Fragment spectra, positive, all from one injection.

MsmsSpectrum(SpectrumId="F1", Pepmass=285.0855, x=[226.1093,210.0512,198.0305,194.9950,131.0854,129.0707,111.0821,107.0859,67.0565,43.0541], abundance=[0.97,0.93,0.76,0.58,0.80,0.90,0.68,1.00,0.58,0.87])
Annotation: By mass alone: 131.0854 C10H11+, 107.0859 C8H11+, 43.0541 C3H7+.

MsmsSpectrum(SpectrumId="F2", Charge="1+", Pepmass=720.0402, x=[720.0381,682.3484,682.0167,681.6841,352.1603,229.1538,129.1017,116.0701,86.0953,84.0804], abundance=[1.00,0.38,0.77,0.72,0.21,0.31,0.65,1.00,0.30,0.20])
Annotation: By mass alone: 116.0701 C5H10NO2+, 84.0804 C5H10N+. Possible markers: 84.0804 (lysine or pipecolate immonium).

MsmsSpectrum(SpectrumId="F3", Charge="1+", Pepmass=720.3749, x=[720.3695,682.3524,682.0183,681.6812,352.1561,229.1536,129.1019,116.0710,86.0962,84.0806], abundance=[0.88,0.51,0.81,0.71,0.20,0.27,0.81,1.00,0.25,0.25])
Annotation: By mass alone: 116.0710 C5H10NO2+, 86.0962 C5H12N+, 84.0806 C5H10N+. Possible markers: 86.0962 (leucine or isoleucine immonium), 84.0806 (lysine or pipecolate immonium).

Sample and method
Organism: Homo sapiens
Mass spectrometer: 6545 Q-TOF LC/MS
Title: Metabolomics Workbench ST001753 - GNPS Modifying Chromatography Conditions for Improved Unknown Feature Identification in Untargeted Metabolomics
Tags: GNPS
